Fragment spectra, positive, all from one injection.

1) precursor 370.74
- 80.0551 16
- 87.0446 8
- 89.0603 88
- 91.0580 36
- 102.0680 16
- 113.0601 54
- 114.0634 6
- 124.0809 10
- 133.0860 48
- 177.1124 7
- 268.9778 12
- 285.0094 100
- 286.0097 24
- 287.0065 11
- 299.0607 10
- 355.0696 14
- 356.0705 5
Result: By mass alone: 113.0601 C6H9O2+, 89.0603 C4H9O2+, 87.0446 C4H7O2+. Possible markers: 89.0603 (polyethylene glycol unit). RT = 5.3 min

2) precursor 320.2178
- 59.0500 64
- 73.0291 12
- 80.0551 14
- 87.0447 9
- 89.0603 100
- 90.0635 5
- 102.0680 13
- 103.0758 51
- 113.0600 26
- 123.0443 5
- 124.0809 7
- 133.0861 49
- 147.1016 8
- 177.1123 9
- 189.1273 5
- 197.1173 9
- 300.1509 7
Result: By mass alone: 113.0600 C6H9O2+, 103.0758 C5H11O2+, 89.0603 C4H9O2+, 87.0447 C4H7O2+, 73.0291 C3H5O2+, 59.0500 C3H7O+. Possible markers: 89.0603 (polyethylene glycol unit). RT = 5.3 min

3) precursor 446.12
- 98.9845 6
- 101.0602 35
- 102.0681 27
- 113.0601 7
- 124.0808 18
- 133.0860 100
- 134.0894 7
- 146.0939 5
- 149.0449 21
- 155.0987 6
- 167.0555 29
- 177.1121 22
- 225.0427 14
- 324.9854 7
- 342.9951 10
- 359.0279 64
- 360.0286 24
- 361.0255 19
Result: Likely siloxane background ion. Estimated probability 0.95. RT = 5.6 min

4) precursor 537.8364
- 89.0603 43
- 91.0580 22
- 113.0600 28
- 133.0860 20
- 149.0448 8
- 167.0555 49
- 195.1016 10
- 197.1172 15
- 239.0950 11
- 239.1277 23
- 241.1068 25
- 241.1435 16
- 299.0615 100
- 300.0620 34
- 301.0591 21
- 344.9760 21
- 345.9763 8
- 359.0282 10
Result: By mass alone: 113.0600 C6H9O2+, 89.0603 C4H9O2+. Possible markers: 89.0603 (polyethylene glycol unit). RT = 5.3 min

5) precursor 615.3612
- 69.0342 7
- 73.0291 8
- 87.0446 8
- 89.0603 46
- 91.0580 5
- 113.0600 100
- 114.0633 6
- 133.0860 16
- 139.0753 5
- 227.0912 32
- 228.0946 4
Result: By mass alone: 113.0600 C6H9O2+, 89.0603 C4H9O2+, 87.0446 C4H7O2+, 73.0291 C3H5O2+, 69.0342 C4H5O+. Possible markers: 89.0603 (polyethylene glycol unit). RT = 5.3 min

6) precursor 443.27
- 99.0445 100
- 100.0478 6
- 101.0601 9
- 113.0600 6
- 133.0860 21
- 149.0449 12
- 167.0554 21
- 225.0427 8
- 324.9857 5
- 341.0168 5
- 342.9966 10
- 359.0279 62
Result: By mass alone: 113.0600 C6H9O2+, 101.0601 C5H9O2+, 99.0445 C5H7O2+. RT = 5.4 min

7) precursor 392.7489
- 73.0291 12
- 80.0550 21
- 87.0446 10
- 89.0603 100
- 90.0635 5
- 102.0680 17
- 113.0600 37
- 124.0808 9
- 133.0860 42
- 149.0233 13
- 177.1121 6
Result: By mass alone: 113.0600 C6H9O2+, 89.0603 C4H9O2+, 87.0446 C4H7O2+, 73.0291 C3H5O2+. Possible markers: 89.0603 (polyethylene glycol unit). RT = 5.4 min

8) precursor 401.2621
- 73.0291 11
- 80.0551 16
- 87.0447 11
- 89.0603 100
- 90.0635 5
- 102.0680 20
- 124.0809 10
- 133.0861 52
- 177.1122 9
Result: By mass alone: 89.0603 C4H9O2+, 87.0447 C4H7O2+, 73.0291 C3H5O2+. Possible markers: 89.0603 (polyethylene glycol unit). RT = 5.4 min

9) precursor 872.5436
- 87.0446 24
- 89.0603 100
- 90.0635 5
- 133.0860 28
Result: By mass alone: 89.0603 C4H9O2+, 87.0446 C4H7O2+. Possible markers: 89.0603 (polyethylene glycol unit). RT = 5.6 min

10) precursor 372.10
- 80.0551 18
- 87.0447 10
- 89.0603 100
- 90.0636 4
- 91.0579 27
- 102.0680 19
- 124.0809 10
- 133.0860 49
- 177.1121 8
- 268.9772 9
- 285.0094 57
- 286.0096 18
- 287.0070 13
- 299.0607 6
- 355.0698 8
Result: By mass alone: 89.0603 C4H9O2+, 87.0447 C4H7O2+. Possible markers: 89.0603 (polyethylene glycol unit). RT = 5.3 min

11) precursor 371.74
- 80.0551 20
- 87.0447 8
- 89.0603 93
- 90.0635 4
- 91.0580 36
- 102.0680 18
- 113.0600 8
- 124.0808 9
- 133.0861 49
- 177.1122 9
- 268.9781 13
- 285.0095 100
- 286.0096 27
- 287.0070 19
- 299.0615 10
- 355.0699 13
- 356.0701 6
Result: By mass alone: 113.0600 C6H9O2+, 89.0603 C4H9O2+, 87.0447 C4H7O2+. Possible markers: 89.0603 (polyethylene glycol unit). RT = 5.3 min

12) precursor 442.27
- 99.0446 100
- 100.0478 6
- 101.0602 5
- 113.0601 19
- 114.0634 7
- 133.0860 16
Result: By mass alone: 113.0601 C6H9O2+, 99.0446 C5H7O2+. RT = 5.3 min

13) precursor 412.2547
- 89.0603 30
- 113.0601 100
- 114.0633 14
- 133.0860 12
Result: By mass alone: 113.0601 C6H9O2+, 89.0603 C4H9O2+. Possible markers: 89.0603 (polyethylene glycol unit). RT = 5.3 min

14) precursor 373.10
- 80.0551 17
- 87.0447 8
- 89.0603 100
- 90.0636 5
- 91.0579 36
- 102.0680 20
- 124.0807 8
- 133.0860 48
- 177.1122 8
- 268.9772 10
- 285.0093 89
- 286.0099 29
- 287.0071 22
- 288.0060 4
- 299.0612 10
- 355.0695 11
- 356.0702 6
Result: By mass alone: 89.0603 C4H9O2+, 87.0447 C4H7O2+. Possible markers: 89.0603 (polyethylene glycol unit). RT = 5.3 min

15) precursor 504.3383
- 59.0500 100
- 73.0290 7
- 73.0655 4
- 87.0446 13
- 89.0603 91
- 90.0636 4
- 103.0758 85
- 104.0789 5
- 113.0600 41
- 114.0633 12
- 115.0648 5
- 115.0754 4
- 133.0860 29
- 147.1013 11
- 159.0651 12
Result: By mass alone: 113.0600 C6H9O2+, 103.0758 C5H11O2+, 89.0603 C4H9O2+, 87.0446 C4H7O2+, 73.0290 C3H5O2+, 59.0500 C3H7O+. Possible markers: 89.0603 (polyethylene glycol unit). RT = 5.4 min

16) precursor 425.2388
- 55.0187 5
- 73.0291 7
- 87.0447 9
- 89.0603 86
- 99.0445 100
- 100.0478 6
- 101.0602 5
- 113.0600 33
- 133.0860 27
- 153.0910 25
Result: By mass alone: 113.0600 C6H9O2+, 101.0602 C5H9O2+, 99.0445 C5H7O2+, 89.0603 C4H9O2+, 87.0447 C4H7O2+, 73.0291 C3H5O2+, 55.0187 C3H3O+. Possible markers: 89.0603 (polyethylene glycol unit). RT = 5.3 min

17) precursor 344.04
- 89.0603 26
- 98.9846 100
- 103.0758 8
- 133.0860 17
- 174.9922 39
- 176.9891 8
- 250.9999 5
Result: By mass alone: 103.0758 C5H11O2+, 89.0603 C4H9O2+. Possible markers: 89.0603 (polyethylene glycol unit). RT = 5.5 min

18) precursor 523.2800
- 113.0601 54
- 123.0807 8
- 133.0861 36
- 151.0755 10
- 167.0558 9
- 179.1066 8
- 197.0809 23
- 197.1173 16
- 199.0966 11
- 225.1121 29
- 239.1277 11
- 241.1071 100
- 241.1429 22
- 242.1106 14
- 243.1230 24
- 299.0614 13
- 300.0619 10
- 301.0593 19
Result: By mass alone: 123.0807 C8H11O+, 113.0601 C6H9O2+. RT = 5.5 min

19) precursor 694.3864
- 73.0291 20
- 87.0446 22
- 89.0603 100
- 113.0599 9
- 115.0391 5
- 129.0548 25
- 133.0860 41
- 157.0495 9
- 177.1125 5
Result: By mass alone: 115.0391 C5H7O3+, 113.0599 C6H9O2+, 89.0603 C4H9O2+, 87.0446 C4H7O2+, 73.0291 C3H5O2+. Possible markers: 89.0603 (polyethylene glycol unit). RT = 5.3 min

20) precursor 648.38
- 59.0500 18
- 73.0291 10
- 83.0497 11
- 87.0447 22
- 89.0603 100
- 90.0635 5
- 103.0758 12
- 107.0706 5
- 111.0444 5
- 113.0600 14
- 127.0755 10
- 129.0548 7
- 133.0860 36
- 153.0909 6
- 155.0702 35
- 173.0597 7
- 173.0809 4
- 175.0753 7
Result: By mass alone: 113.0600 C6H9O2+, 111.0444 C6H7O2+, 107.0706 C4H11O3+, 103.0758 C5H11O2+, 89.0603 C4H9O2+, 87.0447 C4H7O2+, 83.0497 C5H7O+, 73.0291 C3H5O2+, 59.0500 C3H7O+. Possible markers: 89.0603 (polyethylene glycol unit). RT = 5.3 min

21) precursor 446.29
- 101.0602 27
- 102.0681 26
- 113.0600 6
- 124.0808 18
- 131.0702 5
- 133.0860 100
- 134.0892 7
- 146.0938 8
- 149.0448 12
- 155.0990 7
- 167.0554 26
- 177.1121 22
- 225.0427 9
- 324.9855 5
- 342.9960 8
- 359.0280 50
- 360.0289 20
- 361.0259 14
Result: By mass alone: 113.0600 C6H9O2+, 101.0602 C5H9O2+. RT = 5.6 min

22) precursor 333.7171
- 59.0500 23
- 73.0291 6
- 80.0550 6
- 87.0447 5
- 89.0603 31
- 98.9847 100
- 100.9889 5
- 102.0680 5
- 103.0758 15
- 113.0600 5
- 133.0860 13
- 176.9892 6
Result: By mass alone: 103.0758 C5H11O2+, 89.0603 C4H9O2+, 73.0291 C3H5O2+, 59.0500 C3H7O+. Possible markers: 89.0603 (polyethylene glycol unit). RT = 5.3 min

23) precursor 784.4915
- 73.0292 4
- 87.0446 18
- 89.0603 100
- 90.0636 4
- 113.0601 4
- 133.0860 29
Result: By mass alone: 89.0603 C4H9O2+, 87.0446 C4H7O2+. Possible markers: 89.0603 (polyethylene glycol unit). RT = 5.3 min

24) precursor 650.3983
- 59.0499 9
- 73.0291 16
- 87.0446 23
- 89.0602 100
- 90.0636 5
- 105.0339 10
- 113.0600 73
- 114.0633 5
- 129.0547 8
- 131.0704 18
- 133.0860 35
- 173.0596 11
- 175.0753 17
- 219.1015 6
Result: By mass alone: 113.0600 C6H9O2+, 89.0602 C4H9O2+, 87.0446 C4H7O2+, 73.0291 C3H5O2+, 59.0499 C3H7O+. Possible markers: 89.0602 (polyethylene glycol unit). RT = 5.6 min

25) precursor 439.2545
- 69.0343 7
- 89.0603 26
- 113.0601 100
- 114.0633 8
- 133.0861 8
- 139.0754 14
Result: By mass alone: 113.0601 C6H9O2+, 89.0603 C4H9O2+, 69.0343 C4H5O+. Possible markers: 89.0603 (polyethylene glycol unit). RT = 5.5 min

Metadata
Organism or sample type: Theonella swinhoei
Acquired on: Q Exactive
Preparation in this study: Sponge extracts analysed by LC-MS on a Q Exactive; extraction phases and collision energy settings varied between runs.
Study: Theonella swinhoei (white chemotype)
